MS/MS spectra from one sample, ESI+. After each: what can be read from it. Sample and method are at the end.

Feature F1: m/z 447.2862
+++ >30%	165.092 [C10H13O2+] 187.036 [C9H8NaO3+]
++ 10-30%	391.155 447.288 [C28H40NaO3+ precursor]
+ <10%	149.136 188.038 205.045 205.121 335.093 373.150
Call: C28H40NaO3+; most likely C28H40O3 as [M+Na]+. No structure assigned. A better scan would help confirm this. (p = 0.84). Elutes at 9.5 min.

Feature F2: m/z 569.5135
+++ >30%	313.274 [C19H37O3+]
++ 10-30%	314.277 551.503 [C35H67O4+]
+ <10%	239.238 552.502
Call: C35H69O5+; most likely C35H68O5 as [M+H]+. No structure assigned. Class: Glycerolipids. (p = 0.99). Elutes at 11.0 min.

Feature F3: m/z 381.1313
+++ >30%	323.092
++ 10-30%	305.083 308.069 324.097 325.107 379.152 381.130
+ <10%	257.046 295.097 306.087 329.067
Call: C20H22NaO6+; most likely C20H22O6 as [M+Na]+. No structure assigned. Elutes at 6.6 min.

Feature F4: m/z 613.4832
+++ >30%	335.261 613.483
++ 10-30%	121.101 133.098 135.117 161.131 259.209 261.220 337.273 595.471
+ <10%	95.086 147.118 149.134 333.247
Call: Ion formula C39H65O5+; adduct and structure open. A better scan would help confirm this. Elutes at 10.2 min.

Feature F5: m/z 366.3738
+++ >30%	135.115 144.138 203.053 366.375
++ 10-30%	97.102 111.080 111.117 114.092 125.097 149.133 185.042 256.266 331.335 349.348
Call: Ion formula C24H48NO+; adduct and structure open. A better scan would help confirm this. Elutes at 10.3 min.

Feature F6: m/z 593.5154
+++ >30%	313.274 [C19H37O3+] 337.274 [C21H37O3+]
++ 10-30%	263.238 [C18H31O+] 314.277 338.278 339.291 [C21H39O3+] 575.505 [C37H67O4+] 576.505
+ <10%	95.085 [C7H11+] 109.100 135.117 [C10H15+] 239.237 [C16H31O+] 245.227 [C18H29+] 311.258 [C19H35O3+]
Call: Best ion formula, uncertain: C37H69O5+. Elutes at 10.6 min.

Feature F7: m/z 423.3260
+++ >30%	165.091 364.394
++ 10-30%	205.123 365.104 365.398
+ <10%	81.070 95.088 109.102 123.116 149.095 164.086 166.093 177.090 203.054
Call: Best ion formula, uncertain: C29H43O2+. Some main peaks are unassigned, so the spectrum may be mixed. Elutes at 10.1 min.

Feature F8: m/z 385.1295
+++ >30%	311.056 [C17H11O6+] 329.066 [C17H13O7+]
++ 10-30%	286.047 [C15H10O6+•] 296.033 312.057 330.068
+ <10%	297.037
Call: Best ion formula, uncertain: C21H21O7+. (p = 0.71). Elutes at 6.6 min.
Structure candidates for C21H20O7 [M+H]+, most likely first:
  Uralene, COc1c(-c2cc(O)c(O)cc2CC=C(C)C)oc2ccc(O)c(O)c2c1=O (0.16)
  COc1c(O)cc2oc3cc(O)c(CC=C(C)C)c(O)c3c(=O)c2c1CC=O (0.07)
  COc1cc2occ(-c3c(O)cc(O)cc3O)c(=O)c2c(O)c1CC=C(C)C (0.04)
  COc1cc(-c2coc3cc(O)c(CC=C(C)C)c(O)c3c2=O)c(O)cc1O (0.03)
  none of these (0.70)

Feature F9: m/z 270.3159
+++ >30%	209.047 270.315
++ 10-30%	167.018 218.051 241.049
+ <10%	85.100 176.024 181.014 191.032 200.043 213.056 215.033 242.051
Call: Best ion formula, uncertain: C18H40N+. Some main peaks are unassigned, so the spectrum may be mixed. Elutes at 7.8 min.

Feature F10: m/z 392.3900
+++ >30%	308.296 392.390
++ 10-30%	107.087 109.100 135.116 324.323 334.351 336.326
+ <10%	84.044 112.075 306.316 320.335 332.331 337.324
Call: Precursor loses C4H8 to 336.326. By mass alone: 84.044 C4H6NO+. Often a marker: 84.044 (glutamate or glutamine fragment); isomers are possible. No formula scored well. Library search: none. Elutes at 10.1 min.

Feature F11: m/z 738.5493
+++ >30%	738.549 [C40H77NNaO9+ precursor]
++ 10-30%	597.490 [C39H65O4+] 598.492
+ <10%	121.101 [C9H13+] 599.494
Call: A weak lead: HexCer 34:1;O3, C40H77NO9, [M+Na]+. Another ion of the same compound would help confirm this. (p = 0.63). Elutes at 10.1 min.

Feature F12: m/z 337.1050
+++ >30%	337.106 [C18H18NaO5+ precursor]
++ 10-30%	281.042 [C14H10NaO5+]
+ <10%	105.035 149.058 282.044
Call: Best ion formula, uncertain: C18H18NaO5+. (p = 0.62). Elutes at 6.5 min.
Structure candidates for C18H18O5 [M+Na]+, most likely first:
  Diethylene glycol dibenzoate, O=C(OCCOCCOC(=O)c1ccccc1)c1ccccc1 (0.40)
  none of these (0.60)

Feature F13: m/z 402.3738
+++ >30%	150.091 [C9H12NO+] 402.374 [C27H48NO+ precursor]
++ 10-30%	132.080 [C9H10N+]
+ <10%	105.071 133.084 151.094
Call: C27H48NO+; most likely C27H47NO as [M+H]+. No structure assigned. (p = 0.78). Elutes at 10.5 min.
Structure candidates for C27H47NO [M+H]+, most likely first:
  N-octadecyl-3-phenylpropanamide, CCCCCCCCCCCCCCCCCCNC(=O)CCc1ccccc1 (0.18)
  CCCCCCCCCCCCCCCCCCNC(=O)c1ccc(CC)cc1 (in silico) (0.11)
  none of these (0.71)

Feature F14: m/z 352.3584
+++ >30%	352.357 [C23H46NO+ precursor]
++ 10-30%	100.076 [C5H10NO+]
+ <10%	82.067 83.074 310.344
Call: Best ion formula, uncertain: C23H46NO+. (p = 0.51). Elutes at 9.9 min.

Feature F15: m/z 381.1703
+++ >30%	269.045 [C15H9O5+] 325.107 [C19H17O5+]
++ 10-30%	270.050 307.096 [C19H15O4+] 326.111
+ <10%	278.059 292.073 308.099
Call: C23H25O5+; most likely C23H24O5 as [M+H]+. No structure assigned. Class: Benzopyrans. (p = 0.86). Elutes at 6.8 min.

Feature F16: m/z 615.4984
+++ >30%	261.222 [C18H29O+] 335.260 337.273 [C21H37O3+] 597.490 [C39H65O4+] 615.499 [C39H67O5+ precursor]
++ 10-30%	109.100 [C8H13+] 121.099 123.117 [C9H15+] 135.119 147.116 [C11H15+] 163.148 [C12H19+] 336.263 338.278 598.495
Call: Ion formula C39H67O5+; adduct and structure open. Class: Glycerolipids. (p = 1.00). Elutes at 10.5 min.

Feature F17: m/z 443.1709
+++ >30%	315.051 [C16H11O7+]
++ 10-30%	311.055 [C17H11O6+] 313.032 316.052 327.087 [C18H15O6+] 329.066 [C17H13O7+] 369.097 [C20H17O7+] 443.170 [C24H27O8+ precursor]
+ <10%	341.103 [C19H17O6+] 351.089 370.102 371.114 [C20H19O7+]
Call: C24H27O8+; most likely C24H26O8 as [M+H]+. No structure assigned. (p = 0.83). Elutes at 4.9 min.

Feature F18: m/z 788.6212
+++ >30%	280.263 [C18H34NO+] 407.077 608.562 [C38H74NO4+] 609.566 626.570 [C38H76NO5+]
++ 10-30%	184.074 [C9H12O4+•] 262.253 [C18H32N+] 298.275 [C18H36NO2+] 365.106 408.082 590.548 627.576 733.372 734.372
Call: C44H86NO10+; most likely C44H85NO10 as [M+H]+. No structure assigned. (p = 0.71). Elutes at 10.7 min.

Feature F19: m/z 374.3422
+++ >30%	150.091 [C9H12NO+] 374.343 [C25H44NO+ precursor]
++ 10-30%	132.081 [C9H10N+]
+ <10%	105.069 [C8H9+] 133.078 151.094
Call: Best ion formula, uncertain: C25H44NO+. (p = 0.53). Elutes at 9.9 min.

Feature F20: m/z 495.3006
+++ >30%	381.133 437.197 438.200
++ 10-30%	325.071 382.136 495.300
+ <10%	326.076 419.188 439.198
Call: Best ion formula, uncertain: C33H39N2O2+. A better scan would help confirm this. Some main peaks are unassigned, so the spectrum may be mixed. Elutes at 9.8 min.

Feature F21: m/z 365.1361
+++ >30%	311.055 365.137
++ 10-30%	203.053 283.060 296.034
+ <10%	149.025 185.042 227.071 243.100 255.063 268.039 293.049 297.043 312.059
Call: Ion formula C20H22NaO5+; adduct and structure open. Another ion of the same compound would help confirm this. Elutes at 7.3 min.

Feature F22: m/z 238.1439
+++ >30%	178.123 [C11H16NO+]
++ 10-30%	136.112 [C9H14N+] 148.076 [C9H10NO+]
+ <10%	109.065 [C7H9O+] 119.084 137.096 [C9H13O+] 150.128 [C10H16N+] 179.128 238.144 [C13H20NO3+ precursor]
Call: C13H20NO3+; most likely C13H19NO3 as [M+H]+. No structure assigned. (p = 0.86). Elutes at 5.4 min.

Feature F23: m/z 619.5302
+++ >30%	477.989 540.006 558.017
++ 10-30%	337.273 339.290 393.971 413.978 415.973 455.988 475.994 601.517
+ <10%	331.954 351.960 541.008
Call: Best ion formula, uncertain: C39H71O5+. Some main peaks are unassigned, so the spectrum may be mixed. Elutes at 10.6 min.

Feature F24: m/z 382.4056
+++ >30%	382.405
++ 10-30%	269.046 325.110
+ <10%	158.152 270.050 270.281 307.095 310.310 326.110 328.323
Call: Best ion formula, uncertain: C25H52NO+. A better scan would help confirm this. Elutes at 10.6 min.

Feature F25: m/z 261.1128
+++ >30%	131.049 [C9H7O+] 189.055 [C11H9O3+]
++ 10-30%	103.055 [C8H7+] 132.052 159.044 [C10H7O2+]
+ <10%	133.064 [C9H9O+] 161.061 190.057
Call: [M+H]+ of C15H16O4; a weak lead is Isomeranzin, COc1ccc2ccc(=O)oc2c1CC(=O)C(C)C or something close to it. Class: Coumarins and derivatives. (p = 0.56). Elutes at 5.4 min.
Structure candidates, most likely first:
  Meranzin, COc1ccc2ccc(=O)oc2c1CC(O)C(C)(C)O as [M+H-H2O]+ (0.13)
  Isomeranzin, COc1ccc2ccc(=O)oc2c1CC(=O)C(C)C as [M+H]+ (0.09)
  Meranzin, COc1ccc2ccc(=O)oc2c1CC1OC1(C)C as [M+H]+ (0.08)
  none of these (0.70)

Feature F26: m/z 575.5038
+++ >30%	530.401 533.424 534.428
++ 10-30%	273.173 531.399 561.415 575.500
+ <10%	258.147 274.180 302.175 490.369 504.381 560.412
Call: Ion formula C37H67O4+; adduct and structure open. A better scan would help confirm this. Some main peaks are unassigned, so the spectrum may be mixed. Elutes at 10.6 min.

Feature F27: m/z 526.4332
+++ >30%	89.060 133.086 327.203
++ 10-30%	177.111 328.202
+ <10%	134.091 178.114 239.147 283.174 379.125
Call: C27H60NO8+; most likely C27H56O8 as [M+NH4]+. No structure assigned. Class: Organooxygen compounds. A better scan would help confirm this. (p = 0.73). Elutes at 8.1 min.
Structure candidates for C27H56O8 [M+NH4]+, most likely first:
  CCCCCCCCCCCCCOCCOCCOCCOCCOCCOCCOCCO (0.13)
  CC(C)CCCCCCCCCCOCCOCCOCCOCCOCCOCCOCCO (0.11)
  none of these (0.76)

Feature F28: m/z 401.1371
+++ >30%	227.034 [C13H7O4+] 269.046 287.054
++ 10-30%	177.018 [C9H5O4+] 195.029 [C9H7O5+] 228.038 325.111 343.114
+ <10%	165.017 196.030 241.049 [C14H9O4+] 259.060 [C14H11O5+] 270.050 288.057
Call: C23H22NaO5+; most likely C23H22O5 as [M+Na]+. No structure assigned. Class: Benzopyrans. Another ion of the same compound would help confirm this. (p = 0.77). Elutes at 6.6 min.

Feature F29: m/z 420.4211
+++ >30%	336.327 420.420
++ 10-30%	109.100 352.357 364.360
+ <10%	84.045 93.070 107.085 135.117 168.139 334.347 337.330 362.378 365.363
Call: Precursor loses C5H8 to 352.357. By mass alone: 168.139 C10H18NO+, 135.117 C10H15+, 109.100 C8H13+, 107.085 C8H11+, 93.070 C7H9+, 84.045 C4H6NO+. Often a marker: 84.045 (glutamate or glutamine fragment); isomers are possible. No formula scored well. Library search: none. Elutes at 10.7 min.

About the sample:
Source given for the study: food metagenome
MS platform: maXis
Sample metadata: method: C18 reverse phase UHPLC, ESI positive, Bruker maXis impact HD; setting: solid material, frozen; food category: food_source_plant; material: mangosteen; extract: ethanol-water (19:1)
Title: GFOP - Food - Beverage - Data set 1
